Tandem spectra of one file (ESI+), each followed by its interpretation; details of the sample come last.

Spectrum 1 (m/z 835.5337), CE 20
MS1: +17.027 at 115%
263.233 3%; 313.278 8%; 337.274 4%; 575.505 100% <C37H67O4+>; 576.510 44%; 577.510 12%
What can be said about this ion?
Tentatively the lipid PI 34:2 (C43H79O13P, [M+H]+). Retention 224 s.

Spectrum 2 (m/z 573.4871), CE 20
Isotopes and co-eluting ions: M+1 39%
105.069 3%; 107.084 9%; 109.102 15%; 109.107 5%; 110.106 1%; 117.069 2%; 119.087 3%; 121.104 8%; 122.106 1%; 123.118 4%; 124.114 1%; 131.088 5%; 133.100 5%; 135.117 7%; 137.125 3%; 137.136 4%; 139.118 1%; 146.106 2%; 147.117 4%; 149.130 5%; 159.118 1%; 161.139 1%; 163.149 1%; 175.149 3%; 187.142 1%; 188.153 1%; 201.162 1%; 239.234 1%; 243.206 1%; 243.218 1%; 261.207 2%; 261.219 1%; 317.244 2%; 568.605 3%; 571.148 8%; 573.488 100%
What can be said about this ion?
Tentative composition C37H65O4+. A better scan would help confirm this. Retention 217 s.

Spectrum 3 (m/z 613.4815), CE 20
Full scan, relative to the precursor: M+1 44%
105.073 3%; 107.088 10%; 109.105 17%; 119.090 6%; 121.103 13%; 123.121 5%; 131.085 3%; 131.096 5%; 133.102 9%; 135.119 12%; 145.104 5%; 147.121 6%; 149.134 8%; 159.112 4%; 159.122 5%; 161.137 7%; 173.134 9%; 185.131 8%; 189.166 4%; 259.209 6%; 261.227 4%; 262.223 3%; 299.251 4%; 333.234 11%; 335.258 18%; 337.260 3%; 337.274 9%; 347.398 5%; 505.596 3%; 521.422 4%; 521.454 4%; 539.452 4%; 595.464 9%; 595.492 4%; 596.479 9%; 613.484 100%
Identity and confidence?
The ion is C39H65O5+. A better scan would help confirm this. Retention 230 s.

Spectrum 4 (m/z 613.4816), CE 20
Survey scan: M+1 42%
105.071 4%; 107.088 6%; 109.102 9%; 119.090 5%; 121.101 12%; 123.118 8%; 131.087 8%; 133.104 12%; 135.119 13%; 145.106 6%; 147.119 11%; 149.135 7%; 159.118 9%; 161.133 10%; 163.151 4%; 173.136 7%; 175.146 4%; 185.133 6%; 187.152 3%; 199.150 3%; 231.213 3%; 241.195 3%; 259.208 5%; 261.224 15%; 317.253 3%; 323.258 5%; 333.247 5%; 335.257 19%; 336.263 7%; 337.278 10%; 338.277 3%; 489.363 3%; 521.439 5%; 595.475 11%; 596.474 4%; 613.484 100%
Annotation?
The ion is C39H65O5+. A better scan would help confirm this. Retention 228 s.

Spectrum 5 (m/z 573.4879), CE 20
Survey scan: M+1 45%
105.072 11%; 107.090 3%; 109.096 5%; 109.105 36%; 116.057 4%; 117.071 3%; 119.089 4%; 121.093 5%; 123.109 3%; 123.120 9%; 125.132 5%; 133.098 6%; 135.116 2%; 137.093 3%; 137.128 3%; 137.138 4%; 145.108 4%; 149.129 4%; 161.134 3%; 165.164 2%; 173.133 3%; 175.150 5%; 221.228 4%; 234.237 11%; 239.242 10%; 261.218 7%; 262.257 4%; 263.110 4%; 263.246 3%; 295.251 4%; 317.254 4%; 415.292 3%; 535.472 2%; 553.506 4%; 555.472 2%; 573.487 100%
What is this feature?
Tentative composition C37H65O4+. A better scan would help confirm this. Retention 220 s.

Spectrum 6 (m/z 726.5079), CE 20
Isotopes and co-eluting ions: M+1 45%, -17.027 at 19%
107.085 3%; 109.101 3%; 121.100 4%; 135.117 4% <C10H15+>; 184.075 10%; 597.488 100%; 598.488 37%; 599.499 10%
Which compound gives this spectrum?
[M+NH4]+ of C40H69O8P; a weak lead is CCC=CCC=CCC=CCCCCCCCC(=O)OC(COC(=O)CCCCCCCC=CCC=CCCCCC)COP(=O)(O)OC or something close to it. Retention 221 s.
Possible structures for C40H69O8P [M+NH4]+ (probability): 0.66 CCC=CCC=CCC=CCCCCCCCC(=O)OC(COC(=O)CCCCCCCC=CCC=CCCCCC)COP(=O)(O)OC; 0.03 CCC=CCC=CCC=CCCCCCCCCCC(=O)OC(COC(=O)CCCCCCCC=CCC=CCCC)COP(=O)(O)OC; 0.31 something else

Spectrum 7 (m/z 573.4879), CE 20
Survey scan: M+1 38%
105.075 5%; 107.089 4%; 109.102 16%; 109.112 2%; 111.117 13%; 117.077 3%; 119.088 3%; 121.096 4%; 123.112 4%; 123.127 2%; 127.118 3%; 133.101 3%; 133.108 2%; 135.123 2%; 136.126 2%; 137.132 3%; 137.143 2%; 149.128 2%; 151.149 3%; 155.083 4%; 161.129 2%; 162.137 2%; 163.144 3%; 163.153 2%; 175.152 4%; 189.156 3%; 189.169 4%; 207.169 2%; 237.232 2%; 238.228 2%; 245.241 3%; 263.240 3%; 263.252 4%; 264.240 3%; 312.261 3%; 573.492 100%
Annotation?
Tentative composition C37H65O4+. A better scan would help confirm this. Retention 224 s.

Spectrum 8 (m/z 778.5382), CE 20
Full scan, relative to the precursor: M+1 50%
184.073 100% <C5H15NO4P+>; 185.077 6%; 778.538 22% <precursor>
Which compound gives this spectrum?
Likely formula C44H76NO8P ([M+H]+, ion C44H77NO8P+). Retention 220 s.

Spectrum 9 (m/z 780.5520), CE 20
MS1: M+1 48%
184.075 100% <C12H10NO+>; 185.078 6%; 780.552 20% <precursor>
Best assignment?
Likely formula C44H78NO8P ([M+H]+, ion C44H79NO8P+). A better scan would help confirm this. Retention 227 s.

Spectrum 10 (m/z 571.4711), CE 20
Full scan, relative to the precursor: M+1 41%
105.070 13% <C8H9+>; 107.084 4%; 109.057 3%; 109.063 3%; 109.102 21% <C8H13+>; 111.113 7%; 111.124 3%; 117.070 12% <C9H9+>; 119.081 3%; 119.093 11%; 121.100 20%; 121.109 4%; 123.112 6%; 123.121 5%; 131.068 3%; 131.085 7% <C10H11+>; 133.102 13% <C10H13+>; 135.116 20%; 145.101 6% <C11H13+>; 147.116 4% <C11H15+>; 149.132 6% <C11H17+>; 151.146 5%; 156.180 6%; 159.118 10% <C12H15+>; 163.106 4%; 173.134 5%; 175.131 3%; 179.185 4%; 187.150 7%; 191.180 3% <C14H23+>; 243.205 3%; 247.184 3%; 261.222 17% <C18H29O+>; 315.236 5%; 317.240 3%; 571.472 100% <precursor>
Identity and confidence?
Tentative composition C37H63O4+. Retention 216 s.

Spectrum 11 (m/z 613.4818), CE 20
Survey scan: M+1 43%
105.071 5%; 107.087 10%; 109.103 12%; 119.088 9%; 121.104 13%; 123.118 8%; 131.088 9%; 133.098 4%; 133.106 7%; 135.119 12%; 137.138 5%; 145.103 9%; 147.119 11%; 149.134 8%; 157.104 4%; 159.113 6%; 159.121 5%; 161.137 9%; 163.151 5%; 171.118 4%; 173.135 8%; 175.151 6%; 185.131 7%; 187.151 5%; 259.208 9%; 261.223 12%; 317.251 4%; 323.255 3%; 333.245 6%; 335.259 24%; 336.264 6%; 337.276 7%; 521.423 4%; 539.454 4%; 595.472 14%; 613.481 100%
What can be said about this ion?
The ion is C39H65O5+. A better scan would help confirm this. Retention 226 s.

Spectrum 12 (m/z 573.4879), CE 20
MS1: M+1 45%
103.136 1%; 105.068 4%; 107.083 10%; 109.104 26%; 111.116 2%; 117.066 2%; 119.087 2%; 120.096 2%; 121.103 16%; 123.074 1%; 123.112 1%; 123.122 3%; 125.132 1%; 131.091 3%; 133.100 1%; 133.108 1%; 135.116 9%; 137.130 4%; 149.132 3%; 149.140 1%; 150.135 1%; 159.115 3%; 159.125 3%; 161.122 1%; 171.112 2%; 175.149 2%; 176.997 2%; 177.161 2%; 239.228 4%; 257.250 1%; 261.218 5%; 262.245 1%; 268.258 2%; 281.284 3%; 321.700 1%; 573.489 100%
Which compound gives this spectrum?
Tentative composition C37H65O4+. A better scan would help confirm this. Retention 219 s.

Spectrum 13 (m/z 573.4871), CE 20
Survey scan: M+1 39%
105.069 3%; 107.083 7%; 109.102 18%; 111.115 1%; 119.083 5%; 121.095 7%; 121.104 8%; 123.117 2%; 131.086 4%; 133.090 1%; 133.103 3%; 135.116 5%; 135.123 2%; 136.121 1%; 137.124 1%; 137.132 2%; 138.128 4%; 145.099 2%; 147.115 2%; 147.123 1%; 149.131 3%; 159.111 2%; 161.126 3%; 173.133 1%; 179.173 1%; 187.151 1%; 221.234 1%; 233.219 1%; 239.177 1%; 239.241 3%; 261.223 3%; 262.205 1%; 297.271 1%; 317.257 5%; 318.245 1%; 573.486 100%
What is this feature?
Tentative composition C37H65O4+. Retention 218 s.

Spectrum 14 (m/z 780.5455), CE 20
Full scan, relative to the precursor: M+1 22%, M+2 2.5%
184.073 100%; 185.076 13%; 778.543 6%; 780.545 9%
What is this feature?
Likely the lipid PC 36:6 (C44H76NO8P, [M+H]+). What was isolated is the M+2 isotope of that ion. Retention 217 s.

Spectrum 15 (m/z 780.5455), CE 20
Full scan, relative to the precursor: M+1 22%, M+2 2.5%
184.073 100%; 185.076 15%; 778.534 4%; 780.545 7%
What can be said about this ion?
Likely the lipid PC 36:6 (C44H76NO8P, [M+H]+). What was isolated is the M+2 isotope of that ion. Retention 218 s.

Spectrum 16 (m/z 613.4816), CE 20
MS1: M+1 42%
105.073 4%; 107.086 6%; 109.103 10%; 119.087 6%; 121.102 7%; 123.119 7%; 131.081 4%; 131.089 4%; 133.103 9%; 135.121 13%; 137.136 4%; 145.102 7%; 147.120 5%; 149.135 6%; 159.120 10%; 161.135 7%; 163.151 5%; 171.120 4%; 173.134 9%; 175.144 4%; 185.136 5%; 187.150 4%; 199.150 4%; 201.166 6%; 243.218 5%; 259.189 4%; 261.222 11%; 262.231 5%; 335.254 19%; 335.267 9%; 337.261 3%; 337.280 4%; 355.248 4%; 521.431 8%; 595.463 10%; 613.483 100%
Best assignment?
The ion is C39H65O5+. A better scan would help confirm this. Retention 229 s.

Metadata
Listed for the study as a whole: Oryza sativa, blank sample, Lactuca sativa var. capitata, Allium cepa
Acquired on: Waters Xevo G2 Q-Tof
Sample metadata: organism: Lactuca sativa var. capitata; cultivar: Okayama saradana; tissue: leaf, stem base; growth med: soil (promix and vermiculite)
Data set: Food lipidomics for 155 agricultural plant products
Repository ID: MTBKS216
